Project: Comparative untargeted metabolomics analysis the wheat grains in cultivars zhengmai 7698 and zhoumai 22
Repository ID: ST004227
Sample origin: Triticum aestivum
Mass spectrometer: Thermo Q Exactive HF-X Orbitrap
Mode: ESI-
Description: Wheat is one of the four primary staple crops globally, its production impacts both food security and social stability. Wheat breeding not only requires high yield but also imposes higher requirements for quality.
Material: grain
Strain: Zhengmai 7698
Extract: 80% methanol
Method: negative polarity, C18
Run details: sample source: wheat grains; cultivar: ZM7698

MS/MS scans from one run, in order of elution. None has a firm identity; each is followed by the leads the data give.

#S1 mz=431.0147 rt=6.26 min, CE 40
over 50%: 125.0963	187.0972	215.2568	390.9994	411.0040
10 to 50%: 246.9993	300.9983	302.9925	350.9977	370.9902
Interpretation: Neutral losses: C2H4O2 to 370.9902. No confident formula. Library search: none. The spectrum may be mixed.

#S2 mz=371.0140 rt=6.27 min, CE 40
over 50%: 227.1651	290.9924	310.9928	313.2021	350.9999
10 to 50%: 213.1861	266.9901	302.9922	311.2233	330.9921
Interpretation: No confident formula. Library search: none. The spectrum may be mixed.

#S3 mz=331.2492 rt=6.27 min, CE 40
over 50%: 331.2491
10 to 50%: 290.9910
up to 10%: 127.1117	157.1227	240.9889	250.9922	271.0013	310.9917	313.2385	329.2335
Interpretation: No confident formula. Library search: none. The spectrum may be mixed.

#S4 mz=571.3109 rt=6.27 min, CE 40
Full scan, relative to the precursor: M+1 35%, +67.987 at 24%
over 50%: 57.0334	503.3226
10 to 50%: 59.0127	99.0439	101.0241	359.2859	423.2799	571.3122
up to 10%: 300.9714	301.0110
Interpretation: Best ion formula, uncertain: C27H48NaO11-. This ion alone may not settle the call.
Assigned peaks: m/z 57.0334 C3H5O-; m/z 59.0127 C2H3O2-; m/z 99.0439 C5H7O2-; m/z 101.0241 C4H5O3-; m/z 571.3122 C27H48NaO11- (precursor)

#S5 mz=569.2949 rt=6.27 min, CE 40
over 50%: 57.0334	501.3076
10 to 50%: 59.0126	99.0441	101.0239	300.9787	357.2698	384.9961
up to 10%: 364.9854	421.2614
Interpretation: C27H46NaO11-; most likely C26H46O9 as [M-H+HCOONa]-. No structure assigned. This ion alone may not settle the call. The spectrum may be mixed.
Assigned peaks: m/z 57.0334 C3H5O-; m/z 59.0126 C2H3O2-; m/z 99.0441 C5H7O2-; m/z 101.0239 C4H5O3-; m/z 300.9787 C8H6NaO11-

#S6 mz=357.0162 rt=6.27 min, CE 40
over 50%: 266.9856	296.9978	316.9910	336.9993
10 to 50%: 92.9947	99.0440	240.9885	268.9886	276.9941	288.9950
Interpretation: No confident formula. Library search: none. The spectrum may be mixed.

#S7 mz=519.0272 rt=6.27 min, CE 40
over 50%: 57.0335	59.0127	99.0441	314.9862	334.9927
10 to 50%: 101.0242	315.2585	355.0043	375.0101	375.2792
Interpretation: No confident formula. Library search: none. The spectrum may be mixed.

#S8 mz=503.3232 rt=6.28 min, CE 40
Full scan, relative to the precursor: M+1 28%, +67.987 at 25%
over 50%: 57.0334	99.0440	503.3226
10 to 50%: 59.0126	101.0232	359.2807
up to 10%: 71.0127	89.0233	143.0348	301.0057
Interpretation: No confident formula. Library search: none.

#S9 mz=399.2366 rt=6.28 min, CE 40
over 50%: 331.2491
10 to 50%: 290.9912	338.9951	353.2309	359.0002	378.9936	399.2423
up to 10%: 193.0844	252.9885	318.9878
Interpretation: Best ion formula, uncertain: C19H36NaO7-. This ion alone may not settle the call. The spectrum may be mixed.

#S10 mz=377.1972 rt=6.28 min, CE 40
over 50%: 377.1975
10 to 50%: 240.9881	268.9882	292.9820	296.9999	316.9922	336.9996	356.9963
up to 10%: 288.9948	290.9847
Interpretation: No confident formula. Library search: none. The spectrum may be mixed.

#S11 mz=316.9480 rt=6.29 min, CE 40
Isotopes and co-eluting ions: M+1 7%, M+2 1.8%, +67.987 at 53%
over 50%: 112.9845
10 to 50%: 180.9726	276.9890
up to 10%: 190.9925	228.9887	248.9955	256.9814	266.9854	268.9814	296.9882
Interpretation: Likely salt cluster ion: C5HO6F6Na2-.

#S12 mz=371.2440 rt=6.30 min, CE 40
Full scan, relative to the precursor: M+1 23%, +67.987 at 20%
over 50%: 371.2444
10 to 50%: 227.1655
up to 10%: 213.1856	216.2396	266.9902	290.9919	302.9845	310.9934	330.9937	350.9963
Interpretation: No confident formula. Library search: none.

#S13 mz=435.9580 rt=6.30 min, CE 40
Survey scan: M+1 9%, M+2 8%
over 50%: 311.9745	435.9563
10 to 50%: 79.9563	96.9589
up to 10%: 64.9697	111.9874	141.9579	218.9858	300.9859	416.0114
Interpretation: Reads as inorganic or metal-containing ion.

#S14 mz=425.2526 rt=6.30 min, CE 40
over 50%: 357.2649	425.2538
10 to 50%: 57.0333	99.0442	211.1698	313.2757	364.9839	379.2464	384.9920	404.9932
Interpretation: No confident formula. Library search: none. The spectrum may be mixed.

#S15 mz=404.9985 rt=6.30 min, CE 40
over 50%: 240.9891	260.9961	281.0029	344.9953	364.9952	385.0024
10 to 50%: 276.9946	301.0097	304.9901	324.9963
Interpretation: Tentative formulas, best first: C14H14ClN2O6S2- (score 0.11, explains 87%). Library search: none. The spectrum may be mixed.

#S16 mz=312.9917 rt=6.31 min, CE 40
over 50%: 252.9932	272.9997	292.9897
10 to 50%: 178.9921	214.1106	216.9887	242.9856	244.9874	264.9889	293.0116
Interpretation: No confident formula. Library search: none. The spectrum may be mixed.

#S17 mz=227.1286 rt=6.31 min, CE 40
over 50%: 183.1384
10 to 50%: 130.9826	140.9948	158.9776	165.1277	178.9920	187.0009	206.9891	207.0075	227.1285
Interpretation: C12H19O4-; most likely C12H20O4 as [M-H]-. No structure assigned. The spectrum may be mixed.

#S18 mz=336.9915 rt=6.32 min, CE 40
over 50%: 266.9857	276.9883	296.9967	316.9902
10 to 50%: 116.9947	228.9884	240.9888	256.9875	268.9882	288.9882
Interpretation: Reads as metal adduct ion. The spectrum may be mixed.

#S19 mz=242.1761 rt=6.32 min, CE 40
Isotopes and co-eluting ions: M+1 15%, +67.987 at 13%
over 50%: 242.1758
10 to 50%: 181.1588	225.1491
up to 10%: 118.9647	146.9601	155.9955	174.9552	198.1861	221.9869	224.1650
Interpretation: C13H24NO3-; most likely C13H25NO3 as [M-H]-. No structure assigned.

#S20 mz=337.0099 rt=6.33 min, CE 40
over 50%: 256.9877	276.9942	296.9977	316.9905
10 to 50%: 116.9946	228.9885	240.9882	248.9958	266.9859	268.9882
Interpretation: Reads as metal adduct ion. The spectrum may be mixed.

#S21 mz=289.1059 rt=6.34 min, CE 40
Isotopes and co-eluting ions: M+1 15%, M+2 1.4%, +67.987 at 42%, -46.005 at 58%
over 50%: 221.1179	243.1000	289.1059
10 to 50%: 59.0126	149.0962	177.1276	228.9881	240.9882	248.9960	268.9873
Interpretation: Best ion formula, uncertain: C16H17O5-.

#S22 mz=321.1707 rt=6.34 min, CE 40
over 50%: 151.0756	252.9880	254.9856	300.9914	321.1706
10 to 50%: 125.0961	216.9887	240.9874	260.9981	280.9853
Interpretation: No confident formula. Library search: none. The spectrum may be mixed.

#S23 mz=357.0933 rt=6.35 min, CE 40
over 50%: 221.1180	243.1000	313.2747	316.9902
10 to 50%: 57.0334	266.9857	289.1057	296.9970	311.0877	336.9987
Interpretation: No confident formula. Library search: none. The spectrum may be mixed.

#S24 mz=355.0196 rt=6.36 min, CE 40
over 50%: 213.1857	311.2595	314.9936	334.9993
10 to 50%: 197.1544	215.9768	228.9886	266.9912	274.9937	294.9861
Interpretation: No confident formula. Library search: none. The spectrum may be mixed.

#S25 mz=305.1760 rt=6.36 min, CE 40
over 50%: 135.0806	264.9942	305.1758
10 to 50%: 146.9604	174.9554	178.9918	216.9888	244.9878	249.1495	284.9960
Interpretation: No confident formula. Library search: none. The spectrum may be mixed.

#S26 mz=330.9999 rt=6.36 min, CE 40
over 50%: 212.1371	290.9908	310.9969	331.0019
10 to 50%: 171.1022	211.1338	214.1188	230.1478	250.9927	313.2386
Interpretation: No confident formula. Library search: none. The spectrum may be mixed.

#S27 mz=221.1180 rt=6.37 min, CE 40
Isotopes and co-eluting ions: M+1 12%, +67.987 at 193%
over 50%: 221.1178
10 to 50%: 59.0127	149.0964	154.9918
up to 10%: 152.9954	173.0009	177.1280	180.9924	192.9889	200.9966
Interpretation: Best ion formula, uncertain: C13H17O3-.

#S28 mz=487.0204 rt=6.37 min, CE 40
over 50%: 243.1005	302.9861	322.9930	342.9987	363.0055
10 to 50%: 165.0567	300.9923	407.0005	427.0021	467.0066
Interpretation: No confident formula. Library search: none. The spectrum may be mixed.

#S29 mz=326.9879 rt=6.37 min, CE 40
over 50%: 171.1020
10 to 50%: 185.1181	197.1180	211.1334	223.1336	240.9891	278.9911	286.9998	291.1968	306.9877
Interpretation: No confident formula. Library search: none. The spectrum may be mixed.

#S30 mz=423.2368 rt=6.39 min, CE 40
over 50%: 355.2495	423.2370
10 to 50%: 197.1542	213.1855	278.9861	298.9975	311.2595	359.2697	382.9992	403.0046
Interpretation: No confident formula. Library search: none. The spectrum may be mixed.

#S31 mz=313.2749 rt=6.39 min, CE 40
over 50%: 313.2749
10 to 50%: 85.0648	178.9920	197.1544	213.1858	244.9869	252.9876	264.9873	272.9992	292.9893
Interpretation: No confident formula. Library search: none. The spectrum may be mixed.

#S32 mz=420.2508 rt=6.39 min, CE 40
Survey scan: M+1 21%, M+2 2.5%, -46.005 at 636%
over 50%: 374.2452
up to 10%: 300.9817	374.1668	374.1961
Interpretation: Best ion formula, uncertain: C22H34N3O5-. This ion alone may not settle the call.

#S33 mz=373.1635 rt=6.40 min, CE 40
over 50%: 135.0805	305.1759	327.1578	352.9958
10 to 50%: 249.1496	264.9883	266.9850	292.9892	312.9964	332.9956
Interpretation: Best ion formula, uncertain: C19H26NaO6-. This ion alone may not settle the call. The spectrum may be mixed.

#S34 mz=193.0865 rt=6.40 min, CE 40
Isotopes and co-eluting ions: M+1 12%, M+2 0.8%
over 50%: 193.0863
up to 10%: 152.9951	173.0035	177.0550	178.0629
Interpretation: C11H13O3-; most likely C11H14O3 as [M-H]-. No structure assigned. This scan alone may not settle the call.
Assigned peaks: m/z 177.0550 C10H9O3- (CH4 lost); m/z 178.0629 C10H10O3-•; m/z 193.0863 C11H13O3- (precursor)
